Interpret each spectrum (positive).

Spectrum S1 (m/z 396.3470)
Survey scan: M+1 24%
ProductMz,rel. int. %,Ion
396.347,100,precursor
100.112,17,C6H14N+
128.143,15,C8H18N+
142.159,13,C9H20N+
158.117,11,C8H16NO2+
240.195,7,C14H26NO2+
140.107,7,C8H14NO+
172.133,5,C9H18NO2+
95.085,5,C7H11+
154.122,4,C9H16NO+
The ion is C24H46NO3+. This scan alone may not settle the call. (p = 0.97). Elutes at 135 s. Collision energy 35.

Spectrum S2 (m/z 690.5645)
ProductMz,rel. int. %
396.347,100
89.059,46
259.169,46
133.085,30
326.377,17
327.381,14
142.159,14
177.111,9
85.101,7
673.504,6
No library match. No formula scored well. Small ions: 142.159 C9H20N+, 133.085 C6H13O3+, 89.059 C4H9O2+, 85.101 C6H13+. Commonly read as 133.085 (polyethylene glycol unit), 89.059 (polyethylene glycol unit), though other structures fit. Elutes at 135 s. Collision energy 35.

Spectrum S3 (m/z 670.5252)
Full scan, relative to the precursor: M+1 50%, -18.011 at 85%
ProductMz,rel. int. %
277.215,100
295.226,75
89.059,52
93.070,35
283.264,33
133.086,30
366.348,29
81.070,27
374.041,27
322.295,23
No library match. Ranked ion formulas (unconfirmed): C38H72NO8+, score 0.23. Small ions: 133.086 C6H13O3+, 93.070 C7H9+, 89.059 C4H9O2+, 81.070 C6H9+. Commonly read as 133.086 (polyethylene glycol unit), 89.059 (polyethylene glycol unit), though other structures fit. Elutes at 137 s. Collision energy 35.

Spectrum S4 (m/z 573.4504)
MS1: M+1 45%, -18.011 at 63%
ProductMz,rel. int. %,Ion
555.439,100,C36H59O4+ (H2O lost)
277.215,91,C18H29O2+
573.448,85,precursor
89.107,80,
261.221,62,C18H29O+
81.070,58,C6H9+
93.070,51,C7H9+
121.101,47,C9H13+
107.085,43,C8H11+
89.059,40,
Ion formula probably C36H61O5+. This scan alone may not settle the call. (p = 0.87). Elutes at 142 s. Collision energy 35.

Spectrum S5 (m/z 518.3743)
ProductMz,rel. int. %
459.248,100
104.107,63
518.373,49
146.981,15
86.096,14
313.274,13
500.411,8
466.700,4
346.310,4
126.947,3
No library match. No formula scored well. Small ions: 104.107 C5H14NO+, 86.096 C5H12N+. Commonly read as 104.107 (choline), though other structures fit. Elutes at 151 s. Collision energy 35.

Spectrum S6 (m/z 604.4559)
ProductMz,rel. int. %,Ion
306.206,100,C18H28NO3+
604.455,54,precursor
288.196,22,C18H26NO2+
586.440,16,
293.210,15,C18H29O3+
292.226,13,C18H30NO2+
318.296,11,
274.216,10,C18H28NO+
211.133,10,
133.086,10,
Ion formula probably C36H62NO6+. (p = 0.56). Elutes at 151 s. Collision energy 35.

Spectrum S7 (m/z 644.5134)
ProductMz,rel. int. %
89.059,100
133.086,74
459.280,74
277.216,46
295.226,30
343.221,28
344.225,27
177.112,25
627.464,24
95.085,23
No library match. No formula scored well. Small ions: 133.086 C6H13O3+, 95.085 C7H11+, 89.059 C4H9O2+. Commonly read as 133.086 (polyethylene glycol unit), 89.059 (polyethylene glycol unit), though other structures fit. Elutes at 152 s. Collision energy 35.

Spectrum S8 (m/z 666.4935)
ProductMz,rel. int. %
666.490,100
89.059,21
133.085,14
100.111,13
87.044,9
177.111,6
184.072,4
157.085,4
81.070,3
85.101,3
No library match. Ranked ion formulas (unconfirmed): C38H68NO8+, score 0.81. The first would be C38H67NO8 as [M+H]+. Assuming C38H68NO8+: assigned ions: 157.085 C8H13O3+, 100.111 C6H14N+, 87.044 C4H7O2+, 85.101 C6H13+, 81.070 C6H9+. The spectrum may be mixed. Elutes at 159 s. Collision energy 35.

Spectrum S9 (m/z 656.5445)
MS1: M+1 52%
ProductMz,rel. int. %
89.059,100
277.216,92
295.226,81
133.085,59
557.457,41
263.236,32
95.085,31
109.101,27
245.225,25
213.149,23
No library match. No formula scored well. Small ions: 133.085 C6H13O3+, 109.101 C8H13+, 95.085 C7H11+, 89.059 C4H9O2+. Commonly read as 133.085 (polyethylene glycol unit), 89.059 (polyethylene glycol unit), though other structures fit. Elutes at 160 s. Collision energy 35.

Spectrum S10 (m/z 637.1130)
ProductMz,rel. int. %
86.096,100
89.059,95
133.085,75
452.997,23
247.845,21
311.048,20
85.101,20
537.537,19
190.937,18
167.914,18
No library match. No formula scored well. Small ions: 133.085 C6H13O3+, 89.059 C4H9O2+, 86.096 C5H12N+, 85.101 C6H13+. Commonly read as 133.085 (polyethylene glycol unit), 89.059 (polyethylene glycol unit), 86.096 (leucine or isoleucine immonium), though other structures fit. The spectrum may be mixed. Elutes at 161 s. Collision energy 35.

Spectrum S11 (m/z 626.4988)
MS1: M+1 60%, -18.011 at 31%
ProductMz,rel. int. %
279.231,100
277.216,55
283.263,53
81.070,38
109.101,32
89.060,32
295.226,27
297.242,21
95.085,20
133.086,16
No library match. No formula scored well. Small ions: 133.086 C6H13O3+, 109.101 C8H13+, 95.085 C7H11+, 89.060 C4H9O2+, 81.070 C6H9+. Commonly read as 133.086 (polyethylene glycol unit), 89.060 (polyethylene glycol unit), though other structures fit. Elutes at 166 s. Collision energy 35.

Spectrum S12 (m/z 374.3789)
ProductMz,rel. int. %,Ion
374.378,100,precursor
304.299,35,C21H38N+ (C5H10 lost)
356.295,13,
183.962,3,
The ion is C26H48N+. This scan alone may not settle the call. (p = 0.96). Elutes at 170 s. Collision energy 35.
Candidates for C26H48N [M]+, with the chance of each: 3,5-dioctyl-1-pentylpyridin-1-ium, CCCCCCCCc1cc(CCCCCCCC)c[n+](CCCCC)c1 0.11 | 3,4-dioctyl-1-pentylpyridin-1-ium, CCCCCCCCc1cc[n+](CCCCC)cc1CCCCCCCC 0.04 | 4-hexadecyl-1-pentylpyridin-1-ium, CCCCCCCCCCCCCCCCc1cc[n+](CCCCC)cc1 0.03 | something else 0.82

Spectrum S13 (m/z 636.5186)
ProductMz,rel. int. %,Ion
89.059,100,
277.215,88,C18H29O2+
133.085,75,
279.231,75,C18H31O2+
87.044,50,C4H7O2+
295.225,47,C18H31O3+
177.112,37,
573.447,33,
95.085,28,C7H11+
91.054,21,C7H7+
Ion formula probably C38H70NO6+. (p = 0.56) The spectrum may be mixed. Elutes at 178 s. Collision energy 35.

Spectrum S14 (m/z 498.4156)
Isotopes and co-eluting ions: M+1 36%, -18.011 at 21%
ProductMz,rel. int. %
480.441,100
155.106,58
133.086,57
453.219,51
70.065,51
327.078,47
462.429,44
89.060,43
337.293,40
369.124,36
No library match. No formula scored well. Small ions: 155.106 C9H15O2+, 133.086 C6H13O3+, 89.060 C4H9O2+, 70.065 C4H8N+. Commonly read as 133.086 (polyethylene glycol unit), 89.060 (polyethylene glycol unit), 70.065 (proline immonium), though other structures fit. Elutes at 178 s. Collision energy 35.

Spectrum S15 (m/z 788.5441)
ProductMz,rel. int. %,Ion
89.059,100,
133.086,86,
771.581,72,
184.073,62,C5H15NO4P+
177.112,43,
313.310,34,C20H41O2+
788.539,29,precursor
357.336,25,C22H45O3+
117.091,17,C6H13O2+
221.138,17,
Probably PS 36:2, C42H78NO10P, as [M+H]+. This scan alone may not settle the call. (p = 0.79) The spectrum may be mixed. Elutes at 181 s. Collision energy 35.

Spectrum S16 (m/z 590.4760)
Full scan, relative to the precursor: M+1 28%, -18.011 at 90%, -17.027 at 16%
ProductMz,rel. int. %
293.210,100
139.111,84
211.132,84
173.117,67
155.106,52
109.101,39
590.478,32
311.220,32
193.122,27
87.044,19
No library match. Ranked ion formulas (unconfirmed): C36H64NO5+, score 0.87. Assuming C36H64NO5+: fragments: 311.220 C18H31O4+, 293.210 C18H29O3+, 211.132 C12H19O3+, 193.122 C12H17O2+, 173.117 C9H17O3+, 155.106 C9H15O2+, 139.111 C9H15O+, 109.101 C8H13+, 87.044 C4H7O2+. Elutes at 182 s. Collision energy 35.

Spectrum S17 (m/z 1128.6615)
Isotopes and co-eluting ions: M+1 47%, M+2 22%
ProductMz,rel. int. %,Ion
1084.643,100,C53H92N6O17+•
343.222,58,
1112.640,46,C54H92N6O18+•
172.133,27,C9H18NO2+
344.226,19,
515.317,16,
314.035,15,
144.102,14,C7H14NO2+
419.014,13,
702.161,13,
Tentatively valinomycin, CC1OC(=O)C(C(C)C)N=C(O)C(C(C)C)OC(=O)C(C(C)C)N=C(O)C(C)OC(=O)C(C(C)C)N=C(O)C(C(C)C)OC(=O)C(C(C)C)N=C(O)C(C)OC(=O)C(C(C)C)N=C(O)C(C(C)C)OC(=O)C(C(C)C)N=C1O or a related isomer (C54H90N6O18, [M+NH4]+). (p = 0.56). Elutes at 182 s. Collision energy 35.
Candidates for C54H90N6O18 [M+NH4]+, with the chance of each: valinomycin, CC1OC(=O)C(C(C)C)N=C(O)C(C(C)C)OC(=O)C(C(C)C)N=C(O)C(C)OC(=O)C(C(C)C)N=C(O)C(C(C)C)OC(=O)C(C(C)C)N=C(O)C(C)OC(=O)C(C(C)C)N=C(O)C(C(C)C)OC(=O)C(C(C)C)N=C1O 0.34 | CC1OC(=O)C(C(C)C)NC(=O)C(C(C)C)NC(=O)C(C(C)C)OC(=O)C(C)OC(=O)C(C(C)C)NC(=O)C(C(C)C)OC(=O)C(C(C)C)NC(=O)C(C)OC(=O)C(C(C)C)NC(=O)C(C(C)C)OC(=O)C(C(C)C)NC1=O 0.05 | something else 0.61

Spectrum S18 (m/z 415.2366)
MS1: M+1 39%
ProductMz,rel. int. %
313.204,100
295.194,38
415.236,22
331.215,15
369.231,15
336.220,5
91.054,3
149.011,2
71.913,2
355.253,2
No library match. Ranked ion formulas (unconfirmed): C19H35N4O4S+, score 0.22. Losses from the precursor: CH2O2 to 369.231. Elutes at 184 s. Collision energy 35.

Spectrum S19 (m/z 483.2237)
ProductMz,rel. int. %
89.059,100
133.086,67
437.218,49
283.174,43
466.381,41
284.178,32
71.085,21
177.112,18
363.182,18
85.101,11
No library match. No formula scored well. Losses from the precursor: CH2O2 to 437.218. Small ions: 133.086 C6H13O3+, 89.059 C4H9O2+, 85.101 C6H13+, 71.085 C5H11+. Commonly read as 133.086 (polyethylene glycol unit), 89.059 (polyethylene glycol unit), though other structures fit. The spectrum may be mixed. Elutes at 184 s. Collision energy 35.

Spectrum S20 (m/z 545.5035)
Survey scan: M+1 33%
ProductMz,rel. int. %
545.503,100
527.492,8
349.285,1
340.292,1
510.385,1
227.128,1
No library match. Ranked ion formulas (unconfirmed): C35H65N2O2+, score 0.93. The first would be C35H64N2O2 as [M+H]+. Assuming C35H65N2O2+: fragments: 527.492 C35H63N2O+, 349.285 C21H37N2O2+. Losses from the precursor: H2O to 527.492. Elutes at 185 s. Collision energy 35.

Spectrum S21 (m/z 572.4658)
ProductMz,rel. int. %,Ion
572.466,100,precursor
89.059,8,
133.085,4,
554.455,3,C36H60NO3+ (H2O lost)
177.112,2,
555.434,1,
358.273,1,C23H36NO2+
87.044,1,C4H7O2+
90.063,1,
134.089,1,
Ion formula probably C36H62NO4+. (p = 0.64) The spectrum may be mixed. Elutes at 185 s. Collision energy 35.

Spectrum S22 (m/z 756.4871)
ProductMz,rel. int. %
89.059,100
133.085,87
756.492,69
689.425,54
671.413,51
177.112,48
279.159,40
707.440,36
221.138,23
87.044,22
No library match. No formula scored well. Small ions: 133.085 C6H13O3+, 89.059 C4H9O2+, 87.044 C4H7O2+. Commonly read as 133.085 (polyethylene glycol unit), 89.059 (polyethylene glycol unit), though other structures fit. The spectrum may be mixed. Elutes at 187 s. Collision energy 35.

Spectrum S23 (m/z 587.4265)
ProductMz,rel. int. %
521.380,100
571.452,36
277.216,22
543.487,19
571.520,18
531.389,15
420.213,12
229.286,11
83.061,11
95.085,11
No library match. No formula scored well. Small ions: 95.085 C7H11+, 83.061 C4H7N2+. Elutes at 191 s. Collision energy 35.

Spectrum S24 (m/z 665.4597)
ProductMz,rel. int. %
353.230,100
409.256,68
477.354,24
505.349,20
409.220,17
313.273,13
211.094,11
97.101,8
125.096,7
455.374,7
Ion formula probably C42H64O4P+. What was isolated is the M+2 isotope of that ion. The spectrum may be mixed. Elutes at 198 s. Collision energy 35.

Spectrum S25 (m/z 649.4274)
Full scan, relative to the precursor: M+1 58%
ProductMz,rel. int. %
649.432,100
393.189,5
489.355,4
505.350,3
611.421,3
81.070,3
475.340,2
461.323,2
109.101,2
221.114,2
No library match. No formula scored well. Small ions: 109.101 C8H13+, 81.070 C6H9+. Elutes at 199 s. Collision energy 35.

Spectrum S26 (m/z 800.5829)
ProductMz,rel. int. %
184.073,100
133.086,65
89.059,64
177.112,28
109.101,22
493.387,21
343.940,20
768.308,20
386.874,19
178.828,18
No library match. No formula scored well. Small ions: 133.086 C6H13O3+, 109.101 C8H13+, 89.059 C4H9O2+. Commonly read as 133.086 (polyethylene glycol unit), 89.059 (polyethylene glycol unit), though other structures fit. Elutes at 205 s. Collision energy 35.

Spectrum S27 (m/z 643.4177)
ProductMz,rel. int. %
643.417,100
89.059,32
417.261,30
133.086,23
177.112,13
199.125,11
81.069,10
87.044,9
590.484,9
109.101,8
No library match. No formula scored well. Small ions: 133.086 C6H13O3+, 109.101 C8H13+, 89.059 C4H9O2+, 87.044 C4H7O2+, 81.069 C6H9+. Commonly read as 133.086 (polyethylene glycol unit), 89.059 (polyethylene glycol unit), though other structures fit. Elutes at 207 s. Collision energy 35.

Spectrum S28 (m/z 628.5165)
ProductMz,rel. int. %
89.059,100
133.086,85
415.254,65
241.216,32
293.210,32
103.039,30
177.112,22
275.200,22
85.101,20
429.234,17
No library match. No formula scored well. Small ions: 133.086 C6H13O3+, 103.039 C4H7O3+, 89.059 C4H9O2+, 85.101 C6H13+. Commonly read as 133.086 (polyethylene glycol unit), 89.059 (polyethylene glycol unit), though other structures fit. Elutes at 209 s. Collision energy 35.

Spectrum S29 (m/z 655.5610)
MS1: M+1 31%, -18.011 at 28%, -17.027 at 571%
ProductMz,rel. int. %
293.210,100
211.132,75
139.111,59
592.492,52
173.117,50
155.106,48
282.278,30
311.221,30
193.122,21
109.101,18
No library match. Ranked ion formulas (unconfirmed): C38H75N2O6+, score 0.58. Assuming C38H75N2O6+: peaks explained: 592.492 C36H66NO5+, 311.221 C18H31O4+, 293.210 C18H29O3+, 282.278 C18H36NO+, 211.132 C12H19O3+, 193.122 C12H17O2+, 173.117 C9H17O3+, 155.106 C9H15O2+, 139.111 C9H15O+, 109.101 C8H13+. Elutes at 211 s. Collision energy 35.

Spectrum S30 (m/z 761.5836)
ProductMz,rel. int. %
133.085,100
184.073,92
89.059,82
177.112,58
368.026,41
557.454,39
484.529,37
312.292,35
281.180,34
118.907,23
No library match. No formula scored well. Small ions: 133.085 C6H13O3+, 89.059 C4H9O2+. Commonly read as 133.085 (polyethylene glycol unit), 89.059 (polyethylene glycol unit), though other structures fit. The spectrum may be mixed. Elutes at 213 s. Collision energy 35.

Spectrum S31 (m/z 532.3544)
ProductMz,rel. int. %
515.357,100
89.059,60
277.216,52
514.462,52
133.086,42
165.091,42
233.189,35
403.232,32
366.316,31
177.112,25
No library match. No formula scored well. Small ions: 165.091 C10H13O2+, 133.086 C6H13O3+, 89.059 C4H9O2+. Commonly read as 133.086 (polyethylene glycol unit), 89.059 (polyethylene glycol unit), though other structures fit. Elutes at 214 s. Collision energy 35.

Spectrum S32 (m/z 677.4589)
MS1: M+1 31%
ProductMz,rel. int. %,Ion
677.458,100,precursor
489.353,8,C28H50NaO5+
505.350,4,
421.219,4,C21H34NaO7+
211.093,2,C9H16NaO4+
467.371,2,C28H51O5+
672.359,2,
325.159,2,
537.402,2,
572.029,2,
Ion formula probably C37H66NaO9+. Elutes at 219 s. Collision energy 35.

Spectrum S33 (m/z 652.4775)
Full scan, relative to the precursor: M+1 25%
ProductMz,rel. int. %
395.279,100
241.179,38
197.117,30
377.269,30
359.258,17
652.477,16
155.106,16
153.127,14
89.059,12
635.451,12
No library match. Ranked ion formulas (unconfirmed): C37H66NO8+, score 0.90. Assuming C37H66NO8+: fragment formulas: 635.451 C37H63O8+, 395.279 C23H39O5+, 359.258 C23H35O3+, 241.179 C14H25O3+, 197.117 C11H17O3+, 155.106 C9H15O2+, 153.127 C10H17O+. Losses from the precursor: NH3 to 635.451. Elutes at 221 s. Collision energy 35.

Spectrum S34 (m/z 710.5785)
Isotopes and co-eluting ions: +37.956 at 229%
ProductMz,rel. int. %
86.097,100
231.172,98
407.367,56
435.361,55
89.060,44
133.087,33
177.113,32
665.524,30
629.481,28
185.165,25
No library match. No formula scored well. Small ions: 89.060 C4H9O2+, 86.097 C5H12N+. Commonly read as 89.060 (polyethylene glycol unit), 86.097 (leucine or isoleucine immonium), though other structures fit. Elutes at 221 s. Collision energy 35.

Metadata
Acquired on: Obitrap ID-X Tribrid
Run type: pooled QC
Method: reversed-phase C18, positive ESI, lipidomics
Sample metadata: material: Bone
Dataset: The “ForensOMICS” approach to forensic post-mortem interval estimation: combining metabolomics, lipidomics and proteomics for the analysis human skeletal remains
